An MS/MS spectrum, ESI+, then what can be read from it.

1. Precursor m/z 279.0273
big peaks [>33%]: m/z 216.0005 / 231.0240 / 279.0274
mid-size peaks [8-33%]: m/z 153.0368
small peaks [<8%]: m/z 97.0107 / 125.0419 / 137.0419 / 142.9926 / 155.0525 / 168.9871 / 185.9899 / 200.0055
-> [M+H]+ of C10H15O3PS2; best candidate, uncertain: Fenthion, COP(=S)(OC)Oc1ccc(SC)c(C)c1.
Chance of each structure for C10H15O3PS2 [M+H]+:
Fenthion, COP(=S)(OC)Oc1ccc(SC)c(C)c1 67%
COP(=O)(Oc1ccc(SC)c(C)c1)SC 12%
something else 21%
Peaks:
279.0274 precursor
231.0240 C9H12O3PS+ (loss of CH4S)
216.0005 C8H9O3PS+•
142.9926 C2H8O3PS+
